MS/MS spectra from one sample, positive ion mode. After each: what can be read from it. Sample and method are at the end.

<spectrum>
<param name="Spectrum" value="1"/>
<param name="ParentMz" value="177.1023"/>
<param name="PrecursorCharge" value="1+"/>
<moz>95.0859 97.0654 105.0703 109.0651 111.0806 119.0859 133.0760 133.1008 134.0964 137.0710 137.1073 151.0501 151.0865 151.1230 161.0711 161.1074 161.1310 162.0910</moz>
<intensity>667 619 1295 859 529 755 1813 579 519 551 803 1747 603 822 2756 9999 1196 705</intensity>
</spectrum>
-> Tentative composition C10H13N2O+. It comes off at 245 s.

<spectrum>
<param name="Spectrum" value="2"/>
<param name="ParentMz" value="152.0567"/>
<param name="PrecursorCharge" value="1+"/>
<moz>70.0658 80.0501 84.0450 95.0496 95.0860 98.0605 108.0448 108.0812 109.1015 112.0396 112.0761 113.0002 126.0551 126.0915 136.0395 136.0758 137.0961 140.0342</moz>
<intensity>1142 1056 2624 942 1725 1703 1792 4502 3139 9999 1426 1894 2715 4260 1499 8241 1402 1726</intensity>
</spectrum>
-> Tentative composition C5H6N5O+. This spectrum alone may not be enough to confirm it. Some main peaks are unassigned, so the spectrum may be mixed. It comes off at 242 s.

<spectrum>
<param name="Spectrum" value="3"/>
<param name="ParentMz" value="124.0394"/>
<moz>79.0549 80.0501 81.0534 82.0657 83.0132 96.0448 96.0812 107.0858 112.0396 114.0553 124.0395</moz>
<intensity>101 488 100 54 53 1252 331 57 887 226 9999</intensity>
<ann>"" "C5H6N+" "" "" "C4H3O2+" "C5H6NO+" "" "" "" "" "C6H6NO2+ precursor"</ann>
</spectrum>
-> Ion C6H6NO2+, likely [M+H]+ of C6H5NO2; structure open. Confidence 0.78. It comes off at 238 s.

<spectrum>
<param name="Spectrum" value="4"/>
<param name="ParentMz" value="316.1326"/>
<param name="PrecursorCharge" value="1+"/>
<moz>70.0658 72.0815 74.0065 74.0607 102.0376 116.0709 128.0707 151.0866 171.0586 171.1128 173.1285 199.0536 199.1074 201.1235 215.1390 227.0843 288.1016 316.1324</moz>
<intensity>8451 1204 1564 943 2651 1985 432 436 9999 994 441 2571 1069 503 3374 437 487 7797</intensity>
<ann>"C4H8N+" "C4H10N+" "C2H4NS+" "C3H8NO+" "C4H8NS+" "C5H10NO2+" "C6H10NO2+" "C8H11N2O+" "C7H11N2OS+" "C8H15N2O2+" "C8H17N2O2+" "C8H11N2O2S+" "C9H15N2O3+" "C9H17N2O3+" "C10H19N2O3+" "C10H15N2O2S+" "C11H18N3O4S+" "C13H22N3O4S+ precursor"</ann>
</spectrum>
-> Tentative composition C13H22N3O4S+. Confidence 0.76. It comes off at 238 s.

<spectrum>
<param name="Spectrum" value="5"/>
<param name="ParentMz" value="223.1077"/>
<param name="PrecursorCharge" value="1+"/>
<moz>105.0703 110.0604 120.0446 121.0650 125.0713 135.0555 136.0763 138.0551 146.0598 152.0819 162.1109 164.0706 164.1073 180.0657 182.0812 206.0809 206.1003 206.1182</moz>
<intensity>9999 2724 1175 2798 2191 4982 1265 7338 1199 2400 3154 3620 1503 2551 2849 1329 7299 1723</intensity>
<ann>"C8H9+" "C6H8NO+" "C7H6NO+" "C8H9O+" "C6H9N2O+" "C7H7N2O+" "C8H10NO+" "C7H8NO2+" "C9H8NO+" "" "" "C9H10NO2+" "C10H14NO+" "C9H10NO3+" "C9H12NO3+" "C11H12NO3+" "" ""</ann>
</spectrum>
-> Tentative composition C11H15N2O3+. Confidence 0.62. It comes off at 238 s.

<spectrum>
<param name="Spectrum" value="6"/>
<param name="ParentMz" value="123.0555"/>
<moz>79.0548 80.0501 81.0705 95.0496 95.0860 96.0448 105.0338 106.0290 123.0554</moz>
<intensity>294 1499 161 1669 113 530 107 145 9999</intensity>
<ann>"" "C5H6N+" "" "" "" "C5H6NO+" "" "C6H4NO+" "C6H7N2O+ precursor"</ann>
</spectrum>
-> Composition C6H7N2O+; not identified further. Class: Pyridines and derivatives. Confidence 1.00. It comes off at 242 s.

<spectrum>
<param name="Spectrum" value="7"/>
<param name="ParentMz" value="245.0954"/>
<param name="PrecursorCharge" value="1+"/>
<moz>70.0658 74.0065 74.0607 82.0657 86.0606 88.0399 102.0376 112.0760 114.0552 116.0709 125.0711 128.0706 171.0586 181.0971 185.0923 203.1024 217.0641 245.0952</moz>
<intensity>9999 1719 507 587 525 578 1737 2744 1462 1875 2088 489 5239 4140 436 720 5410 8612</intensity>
<ann>"C4H8N+" "C2H4NS+" "C3H8NO+" "C5H8N+" "C4H8NO+" "C3H6NO2+" "C4H8NS+" "C6H10NO+" "C5H8NO2+" "C5H10NO2+" "C6H9N2O+" "C6H10NO2+" "C7H11N2OS+" "C9H13N2O2+" "C8H13N2O3+" "" "C8H13N2O3S+" "C10H17N2O3S+ precursor"</ann>
</spectrum>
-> Tentative composition C10H17N2O3S+. Confidence 0.76. It comes off at 244 s.

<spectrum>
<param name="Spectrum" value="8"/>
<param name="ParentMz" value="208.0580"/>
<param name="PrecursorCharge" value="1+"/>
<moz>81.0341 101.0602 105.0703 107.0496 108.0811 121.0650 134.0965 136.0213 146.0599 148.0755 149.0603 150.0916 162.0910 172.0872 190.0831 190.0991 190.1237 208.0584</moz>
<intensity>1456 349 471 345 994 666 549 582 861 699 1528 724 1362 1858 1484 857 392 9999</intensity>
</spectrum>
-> Tentative composition C8H11NNaO4+. Another ion of the same compound would help confirm this. It comes off at 243 s.

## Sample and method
Mass spectrometer: Q Exactive
Study design: Streptomyces sp. 11-1-2, a potato scab pathogen, was cultured on two nutrient-rich agar media to profile its specialized metabolites, including the phytotoxins nigericin and geldanamycin. Extracts from strain cultures were compared with medium-only controls.
This injection: medium: modified maltose-yeast extract-malt extract agar; run type: medium control
Title: Metabolomics of plant pathogen Streptomyces sp. 11-1-2
